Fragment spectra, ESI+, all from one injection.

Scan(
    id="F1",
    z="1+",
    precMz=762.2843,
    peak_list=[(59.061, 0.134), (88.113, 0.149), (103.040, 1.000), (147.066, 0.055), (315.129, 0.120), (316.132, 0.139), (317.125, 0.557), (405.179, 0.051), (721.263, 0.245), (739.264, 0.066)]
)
Low-mass fragments fit 103.040 C4H7O3+, 88.113 C5H14N+, 59.061 C2H7N2+. Observed at 4.2 min.

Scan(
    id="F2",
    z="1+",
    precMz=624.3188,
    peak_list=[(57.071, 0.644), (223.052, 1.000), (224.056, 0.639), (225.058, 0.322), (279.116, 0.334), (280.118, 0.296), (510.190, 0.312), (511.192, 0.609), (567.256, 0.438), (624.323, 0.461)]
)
Low-mass fragments fit 57.071 C4H9+. Observed at 6.9 min.

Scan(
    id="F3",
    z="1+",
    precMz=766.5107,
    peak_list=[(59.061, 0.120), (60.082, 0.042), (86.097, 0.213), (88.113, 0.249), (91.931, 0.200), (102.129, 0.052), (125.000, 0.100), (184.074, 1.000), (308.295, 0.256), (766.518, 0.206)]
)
Low-mass fragments fit 102.129 C6H16N+, 88.113 C5H14N+, 86.097 C5H12N+, 59.061 C2H7N2+. Observed at 9.4 min.

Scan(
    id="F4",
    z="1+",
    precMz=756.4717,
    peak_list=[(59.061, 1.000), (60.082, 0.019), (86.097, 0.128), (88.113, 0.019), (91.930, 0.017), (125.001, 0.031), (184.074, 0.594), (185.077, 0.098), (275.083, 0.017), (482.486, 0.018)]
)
Low-mass fragments fit 86.097 C5H12N+, 59.061 C2H7N2+. Observed at 9.8 min.

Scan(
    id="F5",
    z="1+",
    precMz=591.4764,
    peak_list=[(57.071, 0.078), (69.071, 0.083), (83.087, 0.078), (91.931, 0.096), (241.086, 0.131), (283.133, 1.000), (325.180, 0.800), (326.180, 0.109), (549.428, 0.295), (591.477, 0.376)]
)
Low-mass fragments fit 83.087 C6H11+, 69.071 C5H9+, 57.071 C4H9+. Candidate ion formulas, none certain: C33H68O6P+ (score 0.43, explains 64%). Observed at 10.5 min.

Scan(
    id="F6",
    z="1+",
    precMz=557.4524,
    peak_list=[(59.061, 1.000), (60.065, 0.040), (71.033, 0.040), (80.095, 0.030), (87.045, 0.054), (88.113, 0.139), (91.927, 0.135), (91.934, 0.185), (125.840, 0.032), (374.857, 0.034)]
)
Best ion formula, uncertain: C31H61N2O6+. Another ion of the same compound would help confirm this. (p = 0.52). Observed at 11.0 min.
Peak assignments: 59.061 C2H7N2+; 87.045 C4H7O2+; 88.113 C5H14N+

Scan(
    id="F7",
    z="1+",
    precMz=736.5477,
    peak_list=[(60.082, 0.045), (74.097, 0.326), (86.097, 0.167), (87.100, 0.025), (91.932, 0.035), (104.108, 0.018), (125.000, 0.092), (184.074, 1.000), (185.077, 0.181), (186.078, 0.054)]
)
Low-mass fragments fit 86.097 C5H12N+, 74.097 C4H12N+. Observed at 13.2 min.

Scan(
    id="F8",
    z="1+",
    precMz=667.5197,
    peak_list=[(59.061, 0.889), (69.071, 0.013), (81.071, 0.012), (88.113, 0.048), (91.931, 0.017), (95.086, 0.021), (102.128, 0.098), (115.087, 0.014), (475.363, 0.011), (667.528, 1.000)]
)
Low-mass fragments fit 102.128 C6H16N+, 88.113 C5H14N+, 59.061 C2H7N2+. Observed at 13.7 min.

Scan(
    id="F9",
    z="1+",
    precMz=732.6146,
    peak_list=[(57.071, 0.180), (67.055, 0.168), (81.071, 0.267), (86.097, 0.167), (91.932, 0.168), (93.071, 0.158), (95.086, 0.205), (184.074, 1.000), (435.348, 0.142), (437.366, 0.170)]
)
Low-mass fragments fit 95.086 C7H11+, 93.071 C7H9+, 86.097 C5H12N+, 81.071 C6H9+, 67.055 C5H7+, 57.071 C4H9+. Observed at 14.4 min.

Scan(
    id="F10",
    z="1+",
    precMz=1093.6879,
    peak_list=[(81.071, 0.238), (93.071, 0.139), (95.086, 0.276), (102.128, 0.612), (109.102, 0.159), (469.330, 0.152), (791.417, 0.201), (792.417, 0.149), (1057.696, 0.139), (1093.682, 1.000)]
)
Low-mass fragments fit 109.102 C8H13+, 102.128 C6H16N+, 95.086 C7H11+, 93.071 C7H9+, 81.071 C6H9+. Observed at 15.0 min.

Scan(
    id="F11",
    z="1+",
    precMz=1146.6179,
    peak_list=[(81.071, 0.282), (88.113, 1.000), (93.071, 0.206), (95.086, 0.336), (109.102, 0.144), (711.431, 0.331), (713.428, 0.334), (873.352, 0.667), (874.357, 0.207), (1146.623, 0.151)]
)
Low-mass fragments fit 109.102 C8H13+, 95.086 C7H11+, 93.071 C7H9+, 88.113 C5H14N+, 81.071 C6H9+. Observed at 15.0 min.

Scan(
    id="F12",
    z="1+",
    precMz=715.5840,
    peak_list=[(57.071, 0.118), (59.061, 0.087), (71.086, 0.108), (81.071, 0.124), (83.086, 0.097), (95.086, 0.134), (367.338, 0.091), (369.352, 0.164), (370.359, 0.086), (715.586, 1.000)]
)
Best ion formula, uncertain: C43H80NaO6+. Observed at 15.1 min.
Peak assignments: 57.071 C4H9+; 71.086 C5H11+; 81.071 C6H9+; 83.086 C6H11+; 95.086 C7H11+; 715.586 C43H80NaO6+ (precursor)

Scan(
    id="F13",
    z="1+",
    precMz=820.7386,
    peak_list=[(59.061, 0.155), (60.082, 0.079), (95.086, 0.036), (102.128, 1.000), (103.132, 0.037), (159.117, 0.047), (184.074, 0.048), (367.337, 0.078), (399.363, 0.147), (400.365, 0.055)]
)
Best ion formula, uncertain: C51H98NO6+. (p = 0.51). Observed at 15.1 min.
Peak assignments: 159.117 C12H15+; 367.337 C27H43+; 399.363 C28H47O+

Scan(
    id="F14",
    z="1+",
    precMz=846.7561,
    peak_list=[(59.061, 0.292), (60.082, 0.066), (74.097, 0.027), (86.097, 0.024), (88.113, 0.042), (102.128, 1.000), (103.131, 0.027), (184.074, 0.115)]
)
Best ion formula, uncertain: C53H100NO6+. (p = 0.71). Observed at 15.1 min.

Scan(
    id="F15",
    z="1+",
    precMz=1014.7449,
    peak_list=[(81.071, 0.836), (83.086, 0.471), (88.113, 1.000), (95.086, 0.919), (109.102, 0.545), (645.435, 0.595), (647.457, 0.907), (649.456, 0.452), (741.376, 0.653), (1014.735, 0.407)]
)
Low-mass fragments fit 109.102 C8H13+, 95.086 C7H11+, 88.113 C5H14N+, 83.086 C6H11+, 81.071 C6H9+. Observed at 16.0 min.

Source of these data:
Organism or sample type: Homo sapiens
Instrument: Q-Exactive
Preparation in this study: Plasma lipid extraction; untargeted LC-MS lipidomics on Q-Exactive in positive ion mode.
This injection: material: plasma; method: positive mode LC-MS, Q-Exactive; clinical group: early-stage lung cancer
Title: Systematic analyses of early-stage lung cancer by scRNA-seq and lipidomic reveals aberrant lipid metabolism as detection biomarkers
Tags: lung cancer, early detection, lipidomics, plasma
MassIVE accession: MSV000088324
